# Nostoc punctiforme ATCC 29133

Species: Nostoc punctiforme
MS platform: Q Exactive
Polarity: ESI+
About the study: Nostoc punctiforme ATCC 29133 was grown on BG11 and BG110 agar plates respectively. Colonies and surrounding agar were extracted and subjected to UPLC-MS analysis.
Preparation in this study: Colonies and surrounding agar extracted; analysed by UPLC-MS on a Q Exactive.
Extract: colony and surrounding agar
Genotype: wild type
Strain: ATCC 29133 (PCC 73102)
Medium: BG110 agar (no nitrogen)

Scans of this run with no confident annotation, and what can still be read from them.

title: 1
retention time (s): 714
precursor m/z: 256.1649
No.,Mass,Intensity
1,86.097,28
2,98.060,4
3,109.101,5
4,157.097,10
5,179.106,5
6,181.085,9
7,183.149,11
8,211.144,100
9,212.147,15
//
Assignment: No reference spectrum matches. No formula scored well. By mass alone: 86.097 C5H12N+. Often a marker: 86.097 (leucine or isoleucine immonium); isomers are possible.

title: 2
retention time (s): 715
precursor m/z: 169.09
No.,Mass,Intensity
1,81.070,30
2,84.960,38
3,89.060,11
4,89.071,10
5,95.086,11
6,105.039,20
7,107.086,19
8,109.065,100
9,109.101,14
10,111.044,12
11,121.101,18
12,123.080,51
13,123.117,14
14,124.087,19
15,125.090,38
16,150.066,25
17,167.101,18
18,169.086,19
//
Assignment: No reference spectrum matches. No formula scored well. By mass alone: 121.101 C9H13+.

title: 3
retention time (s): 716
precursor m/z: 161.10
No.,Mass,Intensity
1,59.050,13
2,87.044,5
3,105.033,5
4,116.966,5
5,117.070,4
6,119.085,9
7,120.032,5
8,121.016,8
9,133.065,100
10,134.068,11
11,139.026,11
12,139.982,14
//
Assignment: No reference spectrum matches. No formula scored well. By mass alone: 59.050 C3H7O+.

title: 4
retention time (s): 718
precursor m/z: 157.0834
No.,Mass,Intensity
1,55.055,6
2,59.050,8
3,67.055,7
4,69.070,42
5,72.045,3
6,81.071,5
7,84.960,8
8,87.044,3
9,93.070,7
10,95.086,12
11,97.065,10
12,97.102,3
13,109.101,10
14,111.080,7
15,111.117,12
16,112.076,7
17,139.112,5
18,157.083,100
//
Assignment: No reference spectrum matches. No formula scored well. By mass alone: 112.076 C6H10NO+, 87.044 C4H7O2+, 59.050 C3H7O+.

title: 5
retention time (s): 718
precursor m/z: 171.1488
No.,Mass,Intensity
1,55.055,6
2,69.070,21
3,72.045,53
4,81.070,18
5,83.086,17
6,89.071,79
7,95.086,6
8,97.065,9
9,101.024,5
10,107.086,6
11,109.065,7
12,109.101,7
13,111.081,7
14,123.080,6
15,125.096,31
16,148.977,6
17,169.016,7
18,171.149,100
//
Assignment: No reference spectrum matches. No formula scored well. By mass alone: 111.081 C7H11O+, 109.101 C8H13+, 97.065 C6H9O+, 95.086 C7H11+, 89.071 C3H9N2O+, 83.086 C6H11+, 81.070 C6H9+, 72.045 C3H6NO+, 69.070 C5H9+, 55.055 C4H7+.

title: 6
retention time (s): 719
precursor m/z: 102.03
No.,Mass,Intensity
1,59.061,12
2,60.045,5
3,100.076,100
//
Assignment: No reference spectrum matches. No formula scored well.

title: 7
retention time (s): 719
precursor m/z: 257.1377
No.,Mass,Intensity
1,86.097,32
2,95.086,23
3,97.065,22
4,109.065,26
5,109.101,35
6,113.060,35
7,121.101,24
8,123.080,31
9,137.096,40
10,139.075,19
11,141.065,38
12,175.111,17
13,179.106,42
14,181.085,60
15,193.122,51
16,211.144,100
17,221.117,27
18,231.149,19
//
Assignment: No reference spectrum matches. No formula scored well. By mass alone: 121.101 C9H13+, 109.101 C8H13+, 109.065 C7H9O+, 97.065 C6H9O+, 95.086 C7H11+, 86.097 C5H12N+. Often a marker: 86.097 (leucine or isoleucine immonium); isomers are possible.

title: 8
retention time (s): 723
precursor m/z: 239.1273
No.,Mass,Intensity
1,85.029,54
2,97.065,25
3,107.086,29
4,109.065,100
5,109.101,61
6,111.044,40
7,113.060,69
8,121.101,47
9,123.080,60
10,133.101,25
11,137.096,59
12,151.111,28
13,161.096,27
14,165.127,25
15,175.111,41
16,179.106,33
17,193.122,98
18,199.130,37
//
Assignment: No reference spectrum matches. No formula scored well. By mass alone: 133.101 C10H13+, 121.101 C9H13+, 113.060 C6H9O2+, 111.044 C6H7O2+, 109.101 C8H13+, 109.065 C7H9O+, 107.086 C8H11+, 97.065 C6H9O+, 85.029 C4H5O2+.

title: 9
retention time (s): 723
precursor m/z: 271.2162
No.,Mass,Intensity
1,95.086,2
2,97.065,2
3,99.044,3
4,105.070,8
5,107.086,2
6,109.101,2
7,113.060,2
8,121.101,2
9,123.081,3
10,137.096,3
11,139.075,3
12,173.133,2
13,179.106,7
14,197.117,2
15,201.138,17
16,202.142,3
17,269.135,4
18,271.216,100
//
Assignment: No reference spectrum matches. No formula scored well. By mass alone: 173.133 C13H17+, 121.101 C9H13+, 109.101 C8H13+, 107.086 C8H11+, 105.070 C8H9+, 95.086 C7H11+.

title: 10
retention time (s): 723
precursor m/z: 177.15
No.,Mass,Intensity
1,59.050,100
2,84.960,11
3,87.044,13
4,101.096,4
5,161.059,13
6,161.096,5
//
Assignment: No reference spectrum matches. No formula scored well. By mass alone: 59.050 C3H7O+.

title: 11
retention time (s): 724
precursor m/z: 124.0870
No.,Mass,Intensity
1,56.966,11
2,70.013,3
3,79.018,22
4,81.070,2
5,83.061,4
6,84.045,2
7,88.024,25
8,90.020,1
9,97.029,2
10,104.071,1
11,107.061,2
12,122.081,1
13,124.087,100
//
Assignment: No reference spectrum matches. No formula scored well. By mass alone: 107.061 C6H7N2+, 83.061 C4H7N2+, 81.070 C6H9+.

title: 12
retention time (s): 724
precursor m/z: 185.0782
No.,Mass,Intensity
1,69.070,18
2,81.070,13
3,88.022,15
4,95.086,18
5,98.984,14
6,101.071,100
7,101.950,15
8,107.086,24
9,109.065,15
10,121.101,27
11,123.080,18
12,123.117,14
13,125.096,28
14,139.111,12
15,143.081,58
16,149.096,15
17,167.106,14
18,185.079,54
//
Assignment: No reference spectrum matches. No formula scored well. By mass alone: 143.081 C6H11N2O2+, 69.070 C5H9+.

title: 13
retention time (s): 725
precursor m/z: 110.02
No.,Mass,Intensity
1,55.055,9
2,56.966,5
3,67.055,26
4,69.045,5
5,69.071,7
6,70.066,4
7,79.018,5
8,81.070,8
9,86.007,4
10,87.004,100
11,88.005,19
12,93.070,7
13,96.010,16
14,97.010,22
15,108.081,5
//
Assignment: Likely magnesium adduct ion: MgC2H4N3O+. This scan alone may not settle the call. Estimated probability 0.89.

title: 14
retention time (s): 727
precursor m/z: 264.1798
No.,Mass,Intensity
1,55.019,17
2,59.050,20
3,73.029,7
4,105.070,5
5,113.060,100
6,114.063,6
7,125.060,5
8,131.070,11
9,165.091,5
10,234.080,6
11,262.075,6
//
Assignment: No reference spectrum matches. No formula scored well. By mass alone: 73.029 C3H5O2+, 59.050 C3H7O+, 55.019 C3H3O+.

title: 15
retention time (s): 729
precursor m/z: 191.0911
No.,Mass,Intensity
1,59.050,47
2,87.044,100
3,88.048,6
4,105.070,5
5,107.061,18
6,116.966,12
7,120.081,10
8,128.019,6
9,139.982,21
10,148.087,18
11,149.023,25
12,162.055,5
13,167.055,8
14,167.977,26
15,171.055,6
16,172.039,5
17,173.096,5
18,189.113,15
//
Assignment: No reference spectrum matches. No formula scored well. By mass alone: 120.081 C8H10N+, 107.061 C6H7N2+, 87.044 C4H7O2+, 59.050 C3H7O+.

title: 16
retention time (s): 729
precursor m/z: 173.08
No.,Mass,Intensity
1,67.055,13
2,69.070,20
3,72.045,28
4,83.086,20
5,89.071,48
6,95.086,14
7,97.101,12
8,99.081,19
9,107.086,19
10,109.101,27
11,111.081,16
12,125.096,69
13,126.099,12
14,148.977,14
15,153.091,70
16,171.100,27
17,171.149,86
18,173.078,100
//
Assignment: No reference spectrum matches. No formula scored well. By mass alone: 111.081 C7H11O+, 107.086 C8H11+, 99.081 C6H11O+, 97.101 C7H13+, 95.086 C7H11+, 83.086 C6H11+, 69.070 C5H9+, 67.055 C5H7+.

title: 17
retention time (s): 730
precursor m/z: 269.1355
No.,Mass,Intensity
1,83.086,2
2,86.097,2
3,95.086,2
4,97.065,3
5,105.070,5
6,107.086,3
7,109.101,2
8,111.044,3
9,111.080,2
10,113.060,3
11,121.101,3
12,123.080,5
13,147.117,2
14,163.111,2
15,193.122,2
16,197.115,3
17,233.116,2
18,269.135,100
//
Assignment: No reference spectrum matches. No formula scored well. By mass alone: 113.060 C6H9O2+, 109.101 C8H13+, 107.086 C8H11+, 105.070 C8H9+, 97.065 C6H9O+, 95.086 C7H11+, 83.086 C6H11+.

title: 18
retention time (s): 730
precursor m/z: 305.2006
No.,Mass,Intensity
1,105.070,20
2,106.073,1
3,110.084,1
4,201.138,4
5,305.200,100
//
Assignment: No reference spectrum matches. No formula scored well. By mass alone: 105.070 C8H9+.

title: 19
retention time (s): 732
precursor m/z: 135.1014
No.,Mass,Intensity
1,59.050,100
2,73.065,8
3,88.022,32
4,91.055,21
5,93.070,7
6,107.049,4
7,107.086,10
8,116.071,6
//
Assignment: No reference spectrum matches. No formula scored well. By mass alone: 73.065 C4H9O+, 59.050 C3H7O+.

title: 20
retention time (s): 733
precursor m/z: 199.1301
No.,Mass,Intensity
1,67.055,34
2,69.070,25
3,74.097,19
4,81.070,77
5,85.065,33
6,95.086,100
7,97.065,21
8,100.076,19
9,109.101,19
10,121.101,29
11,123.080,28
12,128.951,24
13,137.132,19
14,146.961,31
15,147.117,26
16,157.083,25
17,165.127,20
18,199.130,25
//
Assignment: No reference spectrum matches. No formula scored well.

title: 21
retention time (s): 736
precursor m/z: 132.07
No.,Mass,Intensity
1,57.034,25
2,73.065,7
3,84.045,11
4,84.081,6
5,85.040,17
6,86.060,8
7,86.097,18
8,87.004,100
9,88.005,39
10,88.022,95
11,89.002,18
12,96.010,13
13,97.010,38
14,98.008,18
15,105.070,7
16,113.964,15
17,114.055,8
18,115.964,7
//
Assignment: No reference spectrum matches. No formula scored well. By mass alone: 86.097 C5H12N+. Often a marker: 86.097 (leucine or isoleucine immonium); isomers are possible.

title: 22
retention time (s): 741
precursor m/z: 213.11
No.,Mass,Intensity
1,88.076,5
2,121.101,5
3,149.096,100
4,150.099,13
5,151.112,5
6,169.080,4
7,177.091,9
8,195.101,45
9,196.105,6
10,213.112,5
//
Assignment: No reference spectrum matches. No formula scored well. By mass alone: 88.076 C4H10NO+.

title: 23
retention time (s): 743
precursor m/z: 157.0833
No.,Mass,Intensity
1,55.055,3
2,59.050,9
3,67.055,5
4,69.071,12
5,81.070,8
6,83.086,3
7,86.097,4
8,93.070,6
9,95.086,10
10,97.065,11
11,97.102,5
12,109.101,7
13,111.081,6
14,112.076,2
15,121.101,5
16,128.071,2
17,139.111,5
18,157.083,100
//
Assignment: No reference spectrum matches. No formula scored well. By mass alone: 128.071 C6H10NO2+, 112.076 C6H10NO+, 59.050 C3H7O+.

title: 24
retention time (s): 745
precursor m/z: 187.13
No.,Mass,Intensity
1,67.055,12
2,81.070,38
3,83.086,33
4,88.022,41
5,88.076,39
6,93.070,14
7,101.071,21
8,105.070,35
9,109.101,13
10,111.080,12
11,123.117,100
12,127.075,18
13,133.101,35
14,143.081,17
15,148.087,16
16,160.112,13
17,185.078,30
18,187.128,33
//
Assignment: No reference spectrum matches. No formula scored well. By mass alone: 111.080 C7H11O+.

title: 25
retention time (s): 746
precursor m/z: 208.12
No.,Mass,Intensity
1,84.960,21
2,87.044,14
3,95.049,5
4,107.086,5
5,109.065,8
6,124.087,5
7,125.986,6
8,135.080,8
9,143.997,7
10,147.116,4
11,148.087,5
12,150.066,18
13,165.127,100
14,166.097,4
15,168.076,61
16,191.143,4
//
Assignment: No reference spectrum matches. No formula scored well. By mass alone: 150.066 C7H8N3O+, 87.044 C4H7O2+.
